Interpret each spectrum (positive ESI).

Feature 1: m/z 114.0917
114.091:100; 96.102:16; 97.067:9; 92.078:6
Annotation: Tentative composition C6H12NO+. Eluted at 1.5 min.

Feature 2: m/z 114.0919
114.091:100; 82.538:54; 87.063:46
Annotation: Tentative composition C6H12NO+. Another ion of the same compound would help confirm this. Much of the strong signal is not assigned to this ion. Eluted at 1.4 min.

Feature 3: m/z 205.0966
188.070:100 = C11H10NO2+ loss of NH3; 205.095:69 = C11H13N2O2+ (precursor); 146.059:38 = C9H8NO+ loss of C2H5NO; 144.081:20 = C10H10N+ loss of CH3NO2; 189.074:18;
132.094:18; 171.214:16; 162.999:15; 124.139:15; 146.096:13 = C10H12N+ loss of CHNO2;
117.072:12; 118.064:11 = C8H8N+ (*c1c[nH]c2ccccc12); 195.027:11; 169.085:10
Annotation: [M+H]+ of C11H12N2O2, probably 2-(1H-indol-3-ylmethylamino)acetic acid, O=C(O)CNCc1c[nH]c2ccccc12. Estimated probability 0.81. Eluted at 1.2 min.
Chance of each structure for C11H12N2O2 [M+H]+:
  2-(1H-indol-3-ylmethylamino)acetic acid, O=C(O)CNCc1c[nH]c2ccccc12 (0.81)
  Tryptophan, NC(Cc1c[nH]c2ccccc12)C(=O)O (0.12)
  not listed (0.07)

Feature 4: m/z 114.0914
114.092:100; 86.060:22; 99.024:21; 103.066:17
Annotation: C6H12NO+; most likely C6H11NO as [M+H]+. No structure assigned. Eluted at 1.1 min.

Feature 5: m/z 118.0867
118.086:100 = C5H12NO2+ (precursor); 102.056:31 = C4H8NO2+ loss of CH4; 89.293:15
Annotation: Tentative composition C5H12NO2+. A better scan would help confirm this. Estimated probability 0.90. Eluted at 1.2 min.

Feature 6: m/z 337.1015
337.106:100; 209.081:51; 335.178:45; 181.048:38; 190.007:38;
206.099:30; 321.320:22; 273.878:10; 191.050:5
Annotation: Tentative composition C18H18NaO5+. Another ion of the same compound would help confirm this. Eluted at 1.4 min.

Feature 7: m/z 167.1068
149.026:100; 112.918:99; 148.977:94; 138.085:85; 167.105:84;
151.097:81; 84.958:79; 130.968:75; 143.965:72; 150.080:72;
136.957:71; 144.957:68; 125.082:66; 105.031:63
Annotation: Tentative composition C10H15O2+. A better scan would help confirm this. Much of the strong signal is not assigned to this ion. Eluted at 1.9 min.

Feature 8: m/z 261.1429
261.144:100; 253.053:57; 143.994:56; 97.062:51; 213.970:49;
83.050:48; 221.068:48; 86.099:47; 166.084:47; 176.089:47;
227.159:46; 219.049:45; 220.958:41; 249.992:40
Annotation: Tentative composition C11H21N2O5+. A better scan would help confirm this. Much of the strong signal is not assigned to this ion. Eluted at 1.7 min.

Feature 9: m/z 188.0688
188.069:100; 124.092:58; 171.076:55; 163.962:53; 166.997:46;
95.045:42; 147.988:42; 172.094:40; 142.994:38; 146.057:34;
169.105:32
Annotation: Tentative composition C11H10NO2+. A better scan would help confirm this. Much of the strong signal is not assigned to this ion. Eluted at 1.2 min.

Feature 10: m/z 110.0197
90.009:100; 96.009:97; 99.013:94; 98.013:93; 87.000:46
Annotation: Probably not a sample metabolite as such: magnesium adduct ion, MgC2H7O2Na+. A better scan would help confirm this. Estimated probability 0.80. Eluted at 1.1 min.

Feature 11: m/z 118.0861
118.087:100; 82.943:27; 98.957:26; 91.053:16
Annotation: Ion formula C5H12NO2+; adduct and structure open. Eluted at 1.8 min.

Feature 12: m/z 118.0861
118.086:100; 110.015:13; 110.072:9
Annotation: Ion formula C5H12NO2+; adduct and structure open. A better scan would help confirm this. Eluted at 1.2 min.

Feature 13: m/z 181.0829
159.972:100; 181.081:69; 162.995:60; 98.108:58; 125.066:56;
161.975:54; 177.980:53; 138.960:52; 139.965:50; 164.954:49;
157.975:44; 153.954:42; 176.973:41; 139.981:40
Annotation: Likely inorganic or metal-containing ion. A better scan would help confirm this. Estimated probability 0.78. Eluted at 1.9 min.

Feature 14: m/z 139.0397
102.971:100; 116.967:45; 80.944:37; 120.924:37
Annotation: Tentative composition C7H7O3+. A better scan would help confirm this. Much of the strong signal is not assigned to this ion. Eluted at 1.6 min.

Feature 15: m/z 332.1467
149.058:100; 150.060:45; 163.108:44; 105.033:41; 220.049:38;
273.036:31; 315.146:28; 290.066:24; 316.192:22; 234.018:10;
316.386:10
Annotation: Tentative composition C18H22NO5+. A better scan would help confirm this. Eluted at 1.9 min.

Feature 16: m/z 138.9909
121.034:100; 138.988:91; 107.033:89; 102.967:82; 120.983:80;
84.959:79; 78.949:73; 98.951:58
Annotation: Likely inorganic or metal-containing ion. A better scan would help confirm this. Estimated probability 0.78. Eluted at 1.3 min.

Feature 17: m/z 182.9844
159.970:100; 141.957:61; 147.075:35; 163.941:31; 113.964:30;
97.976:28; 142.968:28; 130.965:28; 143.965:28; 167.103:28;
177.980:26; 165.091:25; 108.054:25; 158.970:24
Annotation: Likely inorganic or metal-containing ion. A better scan would help confirm this. Estimated probability 0.78. Eluted at 1.5 min.

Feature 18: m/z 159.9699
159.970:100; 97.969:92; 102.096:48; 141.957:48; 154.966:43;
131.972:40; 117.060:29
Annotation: Tentative composition C4H2NO4S+. A better scan would help confirm this. Eluted at 1.8 min.

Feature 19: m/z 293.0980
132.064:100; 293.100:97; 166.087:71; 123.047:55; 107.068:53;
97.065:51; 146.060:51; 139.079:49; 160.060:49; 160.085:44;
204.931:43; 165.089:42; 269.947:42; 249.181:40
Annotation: Tentatively EDTA, O=C(O)CN(CCN(CC(=O)O)CC(=O)O)CC(=O)O (C10H16N2O8, [M+H]+). Eluted at 2.0 min.

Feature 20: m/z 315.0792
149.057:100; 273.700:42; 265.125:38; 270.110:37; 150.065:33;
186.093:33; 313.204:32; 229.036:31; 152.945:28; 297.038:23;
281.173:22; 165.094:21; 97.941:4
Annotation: Tentative composition C10H16N2NaO8+. Another ion of the same compound would help confirm this. Much of the strong signal is not assigned to this ion. Eluted at 1.1 min.

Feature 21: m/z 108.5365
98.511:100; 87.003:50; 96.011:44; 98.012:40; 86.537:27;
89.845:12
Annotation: Likely inorganic or metal-containing ion. A better scan would help confirm this. Estimated probability 0.71. Eluted at 1.7 min.

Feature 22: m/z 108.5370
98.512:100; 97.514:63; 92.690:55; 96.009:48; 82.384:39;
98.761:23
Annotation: Likely inorganic or metal-containing ion. A better scan would help confirm this. Estimated probability 0.76. Eluted at 1.5 min.

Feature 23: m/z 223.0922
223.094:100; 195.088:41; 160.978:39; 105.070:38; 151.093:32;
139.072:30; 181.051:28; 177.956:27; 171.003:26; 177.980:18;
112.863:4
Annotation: Tentative composition C10H16NaO4+. Another ion of the same compound would help confirm this. Much of the strong signal is not assigned to this ion. Eluted at 2.1 min.

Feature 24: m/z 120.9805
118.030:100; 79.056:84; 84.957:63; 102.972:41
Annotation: Likely inorganic or metal-containing ion. A better scan would help confirm this. Estimated probability 0.76. Eluted at 1.6 min.

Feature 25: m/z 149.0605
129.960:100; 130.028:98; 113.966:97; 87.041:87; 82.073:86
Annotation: Tentative composition C9H9O2+. A better scan would help confirm this. Much of the strong signal is not assigned to this ion. Eluted at 1.5 min.

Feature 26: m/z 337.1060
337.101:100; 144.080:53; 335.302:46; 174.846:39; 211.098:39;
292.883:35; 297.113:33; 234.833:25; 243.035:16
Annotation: Tentative composition C18H18NaO5+. Another ion of the same compound would help confirm this. Much of the strong signal is not assigned to this ion. Eluted at 1.6 min.

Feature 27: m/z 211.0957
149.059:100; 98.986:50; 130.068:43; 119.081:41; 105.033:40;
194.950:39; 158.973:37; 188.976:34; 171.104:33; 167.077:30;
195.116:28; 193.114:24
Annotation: [M+H]+ of C11H14O4, probably 2-(2-Hydroxyethoxy)ethyl benzoate, O=C(OCCOCCO)c1ccccc1. Much of the strong signal is not assigned to this ion. Eluted at 1.6 min.

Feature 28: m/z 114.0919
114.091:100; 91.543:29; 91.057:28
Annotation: Tentative composition C6H12NO+. Another ion of the same compound would help confirm this. Eluted at 1.2 min.

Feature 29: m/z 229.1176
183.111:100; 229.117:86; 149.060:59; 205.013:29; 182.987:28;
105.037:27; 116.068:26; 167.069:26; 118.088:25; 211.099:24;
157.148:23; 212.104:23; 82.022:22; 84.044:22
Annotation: Ion formula C10H17N2O4+; adduct and structure open. A better scan would help confirm this. Eluted at 1.7 min.

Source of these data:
Organism: Homo sapiens
MS platform: maXis
Study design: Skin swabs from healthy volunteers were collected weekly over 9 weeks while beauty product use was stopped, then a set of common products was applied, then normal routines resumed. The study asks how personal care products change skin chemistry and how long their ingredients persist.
Run details: clinical group: healthy; method: C18 positive ESI, maXis Q-TOF; material: skin swab, Face; time: week 6.5; treatment: common beauty products applied
Dataset: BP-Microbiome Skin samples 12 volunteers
